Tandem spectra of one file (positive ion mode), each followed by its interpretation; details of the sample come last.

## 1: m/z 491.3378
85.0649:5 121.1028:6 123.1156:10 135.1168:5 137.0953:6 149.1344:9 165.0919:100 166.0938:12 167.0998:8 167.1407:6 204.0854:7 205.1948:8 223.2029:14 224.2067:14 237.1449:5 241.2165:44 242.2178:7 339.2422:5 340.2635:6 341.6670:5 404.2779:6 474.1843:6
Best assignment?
Best ion formula, uncertain: C29H47O6+. (p = 0.59). Elutes at 271 s.
Fragment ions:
85.0649 = C5H9O+
135.1168 = C10H15+
137.0953 = C9H13O+
165.0919 = C10H13O2+
205.1948 = C15H25+
241.2165 = C15H29O2+

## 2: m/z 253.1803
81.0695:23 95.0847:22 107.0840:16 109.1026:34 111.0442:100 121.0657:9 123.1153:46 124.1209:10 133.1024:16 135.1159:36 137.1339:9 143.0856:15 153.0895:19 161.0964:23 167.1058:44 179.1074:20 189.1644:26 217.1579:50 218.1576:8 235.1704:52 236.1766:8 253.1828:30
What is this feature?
Ion formula C15H25O3+; adduct and structure open. A better scan would help confirm this. Elutes at 276 s.

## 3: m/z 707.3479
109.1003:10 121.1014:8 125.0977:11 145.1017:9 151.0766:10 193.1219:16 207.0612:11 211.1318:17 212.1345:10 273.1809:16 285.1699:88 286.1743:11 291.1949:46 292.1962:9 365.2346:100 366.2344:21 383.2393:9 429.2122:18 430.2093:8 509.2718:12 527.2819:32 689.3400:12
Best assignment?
Fragments with one fitting formula: 145.1017 C11H13+, 121.1014 C9H13+. Formula: undetermined. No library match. Elutes at 275 s.

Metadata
Species: Citrus sinensis
Mass spectrometer: maXis 4G
Preparation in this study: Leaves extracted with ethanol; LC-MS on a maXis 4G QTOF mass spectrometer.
Sample metadata: method: maXis 4G LC-MS; extract: ethanol; material: leaf
Dataset: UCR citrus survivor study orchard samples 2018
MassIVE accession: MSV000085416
